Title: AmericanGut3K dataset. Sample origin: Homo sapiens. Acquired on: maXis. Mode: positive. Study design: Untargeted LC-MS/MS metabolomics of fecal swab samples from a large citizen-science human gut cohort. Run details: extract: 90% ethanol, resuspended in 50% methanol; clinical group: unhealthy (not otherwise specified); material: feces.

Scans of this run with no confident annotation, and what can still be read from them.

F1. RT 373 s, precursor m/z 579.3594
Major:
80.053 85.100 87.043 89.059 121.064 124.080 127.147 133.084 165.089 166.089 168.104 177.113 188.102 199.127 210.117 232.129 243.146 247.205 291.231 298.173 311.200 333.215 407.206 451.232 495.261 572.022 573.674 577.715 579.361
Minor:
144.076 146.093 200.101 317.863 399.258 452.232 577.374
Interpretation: Fragments with one fitting formula: 144.076 C5H10N3O2+, 127.147 C9H19+, 89.059 C4H9O2+, 87.043 C4H7O2+, 85.100 C6H13+. Often a marker: 89.059 (polyethylene glycol unit); isomers are possible.

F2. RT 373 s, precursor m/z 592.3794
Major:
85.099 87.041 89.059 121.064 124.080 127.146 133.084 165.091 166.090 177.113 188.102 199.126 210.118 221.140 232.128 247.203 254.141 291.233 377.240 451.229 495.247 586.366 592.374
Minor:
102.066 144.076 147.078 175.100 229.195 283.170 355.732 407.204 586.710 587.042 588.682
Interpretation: Fragments with one fitting formula: 144.076 C5H10N3O2+, 89.059 C4H9O2+. Often a marker: 89.059 (polyethylene glycol unit); isomers are possible.

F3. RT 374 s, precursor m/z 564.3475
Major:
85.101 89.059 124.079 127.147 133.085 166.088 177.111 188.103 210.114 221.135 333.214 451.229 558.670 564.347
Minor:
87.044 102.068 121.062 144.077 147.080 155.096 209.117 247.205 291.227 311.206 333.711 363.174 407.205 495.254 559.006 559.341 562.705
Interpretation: Fragments with one fitting formula: 127.147 C9H19+, 89.059 C4H9O2+, 87.044 C4H7O2+, 85.101 C6H13+. Often a marker: 89.059 (polyethylene glycol unit); isomers are possible.
